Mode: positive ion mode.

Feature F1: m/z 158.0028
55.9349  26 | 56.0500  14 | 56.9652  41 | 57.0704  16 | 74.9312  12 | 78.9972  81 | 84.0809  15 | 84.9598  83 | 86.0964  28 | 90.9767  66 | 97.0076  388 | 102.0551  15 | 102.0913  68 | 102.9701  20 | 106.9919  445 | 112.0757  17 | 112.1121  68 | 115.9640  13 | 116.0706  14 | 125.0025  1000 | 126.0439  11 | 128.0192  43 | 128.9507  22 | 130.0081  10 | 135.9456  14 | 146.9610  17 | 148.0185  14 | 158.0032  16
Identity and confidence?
No confident formula. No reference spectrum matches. Elutes at 351 s.

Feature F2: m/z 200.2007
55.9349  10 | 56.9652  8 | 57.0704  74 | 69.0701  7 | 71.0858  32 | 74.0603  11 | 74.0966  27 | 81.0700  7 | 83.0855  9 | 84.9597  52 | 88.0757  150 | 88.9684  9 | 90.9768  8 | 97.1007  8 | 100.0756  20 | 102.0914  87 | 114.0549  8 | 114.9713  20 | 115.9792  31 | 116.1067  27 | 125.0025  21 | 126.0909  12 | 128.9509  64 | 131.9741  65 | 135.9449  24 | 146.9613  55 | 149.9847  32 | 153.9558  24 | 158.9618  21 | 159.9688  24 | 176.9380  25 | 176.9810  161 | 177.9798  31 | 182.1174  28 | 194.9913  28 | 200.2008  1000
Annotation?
Ion C12H26NO+, likely [M+H]+ of C12H25NO; structure open. Elutes at 358 s.

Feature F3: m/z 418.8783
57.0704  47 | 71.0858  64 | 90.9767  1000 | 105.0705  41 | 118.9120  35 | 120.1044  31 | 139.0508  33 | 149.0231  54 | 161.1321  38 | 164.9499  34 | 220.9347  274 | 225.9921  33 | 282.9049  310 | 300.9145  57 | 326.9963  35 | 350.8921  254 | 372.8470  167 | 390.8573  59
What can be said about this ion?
Reads as inorganic or metal-containing ion. Elutes at 354 s.

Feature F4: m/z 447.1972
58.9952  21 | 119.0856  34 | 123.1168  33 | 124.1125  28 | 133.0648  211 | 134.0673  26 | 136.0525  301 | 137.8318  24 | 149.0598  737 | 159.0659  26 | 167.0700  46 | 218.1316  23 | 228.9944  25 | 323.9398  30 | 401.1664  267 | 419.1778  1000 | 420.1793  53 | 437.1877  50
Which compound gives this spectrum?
Formula candidates: C19H31N2O10+ (score 0.37, explains 78%). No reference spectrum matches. Elutes at 345 s.

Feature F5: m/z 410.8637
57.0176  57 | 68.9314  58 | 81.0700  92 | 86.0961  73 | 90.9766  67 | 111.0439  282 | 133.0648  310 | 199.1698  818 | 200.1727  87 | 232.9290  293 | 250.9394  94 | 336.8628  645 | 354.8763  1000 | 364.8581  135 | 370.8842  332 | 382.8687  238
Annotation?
Reads as inorganic or metal-containing ion. Elutes at 356 s.

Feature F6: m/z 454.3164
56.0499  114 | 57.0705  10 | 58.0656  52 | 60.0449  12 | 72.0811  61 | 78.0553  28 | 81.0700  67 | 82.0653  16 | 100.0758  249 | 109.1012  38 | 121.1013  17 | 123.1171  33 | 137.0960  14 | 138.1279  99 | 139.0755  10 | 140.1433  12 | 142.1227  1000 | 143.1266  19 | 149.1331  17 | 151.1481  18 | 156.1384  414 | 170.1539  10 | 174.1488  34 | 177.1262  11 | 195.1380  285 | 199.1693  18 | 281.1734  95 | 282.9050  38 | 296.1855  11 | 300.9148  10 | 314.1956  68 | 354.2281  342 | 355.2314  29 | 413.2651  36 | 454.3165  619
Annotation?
Ion C25H44NO6+, likely [M+H]+ of C25H43NO6; structure open. Elutes at 353 s.

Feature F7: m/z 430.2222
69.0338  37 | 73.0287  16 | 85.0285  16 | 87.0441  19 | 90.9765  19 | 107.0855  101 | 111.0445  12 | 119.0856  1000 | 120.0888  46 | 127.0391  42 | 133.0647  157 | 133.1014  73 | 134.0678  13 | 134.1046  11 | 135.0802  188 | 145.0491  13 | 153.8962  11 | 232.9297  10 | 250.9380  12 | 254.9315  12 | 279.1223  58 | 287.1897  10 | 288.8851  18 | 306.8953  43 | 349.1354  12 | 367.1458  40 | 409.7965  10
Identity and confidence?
Ion C24H32NO6+, likely [M+NH4]+ of C24H28O6; structure open. Elutes at 353 s.

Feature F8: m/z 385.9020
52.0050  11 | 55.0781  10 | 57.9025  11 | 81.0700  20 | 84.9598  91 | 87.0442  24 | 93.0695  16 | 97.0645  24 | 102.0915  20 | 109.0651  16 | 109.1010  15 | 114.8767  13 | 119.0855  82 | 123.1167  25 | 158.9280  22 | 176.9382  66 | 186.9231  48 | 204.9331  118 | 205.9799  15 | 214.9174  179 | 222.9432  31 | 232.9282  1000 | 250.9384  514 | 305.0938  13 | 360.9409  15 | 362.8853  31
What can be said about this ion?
Reads as inorganic or metal-containing ion. Elutes at 349 s.

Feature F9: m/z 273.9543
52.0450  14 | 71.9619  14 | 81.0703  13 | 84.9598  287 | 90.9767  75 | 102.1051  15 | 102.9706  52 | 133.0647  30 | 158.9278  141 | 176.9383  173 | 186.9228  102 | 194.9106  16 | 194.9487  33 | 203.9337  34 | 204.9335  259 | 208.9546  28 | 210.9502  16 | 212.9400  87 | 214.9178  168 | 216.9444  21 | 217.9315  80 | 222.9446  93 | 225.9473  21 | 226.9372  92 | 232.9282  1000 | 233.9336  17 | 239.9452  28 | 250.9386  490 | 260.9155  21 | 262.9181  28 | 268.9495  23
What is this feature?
Reads as inorganic or metal-containing ion. Elutes at 358 s.

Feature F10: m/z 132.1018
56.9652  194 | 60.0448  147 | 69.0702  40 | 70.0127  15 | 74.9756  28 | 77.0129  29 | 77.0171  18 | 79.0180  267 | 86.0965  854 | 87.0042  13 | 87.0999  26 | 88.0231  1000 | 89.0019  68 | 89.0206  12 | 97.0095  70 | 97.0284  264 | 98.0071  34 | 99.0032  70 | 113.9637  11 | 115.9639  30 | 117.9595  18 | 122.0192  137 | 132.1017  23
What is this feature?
Precursor loses CH2O2 to 86.0965. Ion C6H14NO2+, likely [M+H]+ of C6H13NO2; structure open. Some main peaks are unassigned, so the spectrum may be mixed. Elutes at 343 s.

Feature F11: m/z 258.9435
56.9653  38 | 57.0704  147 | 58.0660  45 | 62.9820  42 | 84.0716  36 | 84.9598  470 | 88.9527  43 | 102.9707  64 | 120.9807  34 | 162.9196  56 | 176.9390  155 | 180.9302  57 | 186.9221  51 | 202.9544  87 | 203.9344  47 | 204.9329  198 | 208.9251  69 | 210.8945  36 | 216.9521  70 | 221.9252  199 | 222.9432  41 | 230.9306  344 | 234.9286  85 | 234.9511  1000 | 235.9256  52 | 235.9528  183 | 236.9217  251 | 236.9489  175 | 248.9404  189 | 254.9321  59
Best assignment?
Reads as inorganic or metal-containing ion. Elutes at 352 s.

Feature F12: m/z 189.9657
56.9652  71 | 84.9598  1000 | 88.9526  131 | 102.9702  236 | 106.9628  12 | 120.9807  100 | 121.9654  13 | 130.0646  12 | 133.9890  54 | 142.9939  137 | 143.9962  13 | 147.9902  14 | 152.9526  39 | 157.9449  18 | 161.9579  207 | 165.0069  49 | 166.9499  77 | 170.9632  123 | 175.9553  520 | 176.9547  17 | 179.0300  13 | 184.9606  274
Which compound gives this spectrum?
Reads as inorganic or metal-containing ion. Elutes at 347 s.

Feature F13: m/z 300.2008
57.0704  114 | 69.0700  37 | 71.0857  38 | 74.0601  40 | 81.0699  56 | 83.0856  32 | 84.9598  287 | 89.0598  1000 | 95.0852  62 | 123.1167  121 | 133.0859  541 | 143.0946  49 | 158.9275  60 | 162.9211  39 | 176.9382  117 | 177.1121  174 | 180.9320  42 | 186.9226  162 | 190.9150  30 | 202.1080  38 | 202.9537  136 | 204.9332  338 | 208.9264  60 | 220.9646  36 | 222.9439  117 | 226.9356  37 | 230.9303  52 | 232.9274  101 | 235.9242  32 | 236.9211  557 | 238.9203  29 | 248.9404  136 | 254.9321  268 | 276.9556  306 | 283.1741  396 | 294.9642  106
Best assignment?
Precursor loses NH3 to 283.1741. Likely Hexaethylene glycol, OCCOCCOCCOCCOCCOCCO (C12H26O7, [M+NH4]+). Some main peaks are unassigned, so the spectrum may be mixed. Elutes at 348 s.

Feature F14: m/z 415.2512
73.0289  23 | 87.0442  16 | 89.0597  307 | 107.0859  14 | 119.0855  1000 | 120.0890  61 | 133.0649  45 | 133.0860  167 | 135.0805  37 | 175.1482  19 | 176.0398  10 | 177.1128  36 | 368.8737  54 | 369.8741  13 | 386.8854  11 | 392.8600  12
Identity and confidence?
Likely Nonaethylene glycol, OCCOCCOCCOCCOCCOCCOCCOCCOCCO (C18H38O10, [M+H]+). Likely class: Organooxygen compounds. Elutes at 355 s.
Structure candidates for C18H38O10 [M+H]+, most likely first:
- Nonaethylene glycol, OCCOCCOCCOCCOCCOCCOCCOCCOCCO: 85%
- other: 15%

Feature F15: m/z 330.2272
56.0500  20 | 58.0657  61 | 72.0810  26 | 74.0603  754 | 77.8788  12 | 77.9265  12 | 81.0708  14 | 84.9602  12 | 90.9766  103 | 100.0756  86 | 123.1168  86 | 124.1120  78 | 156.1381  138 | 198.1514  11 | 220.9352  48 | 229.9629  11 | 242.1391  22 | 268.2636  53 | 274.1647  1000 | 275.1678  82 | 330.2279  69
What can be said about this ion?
Precursor loses C4H8 to 274.1647. Ion C17H32NO5+, likely [M+H]+ of C17H31NO5; structure open. Elutes at 353 s.
Structure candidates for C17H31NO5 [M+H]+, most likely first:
- CC(=O)CC(=O)OC1CC(C)(C)N(OCC(C)(C)O)C(C)(C)C1: 16%
- CC(C)(C)OC(=O)CCC(=O)OC1CC(C)(C)N(O)C(C)(C)C1 (in silico): 15%
- other: 69%

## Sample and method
MS platform: Q Exactive
Study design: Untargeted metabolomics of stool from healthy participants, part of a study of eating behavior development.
Run type: blank
Method: C18 RP-UHPLC, Q Exactive, positive mode
Study: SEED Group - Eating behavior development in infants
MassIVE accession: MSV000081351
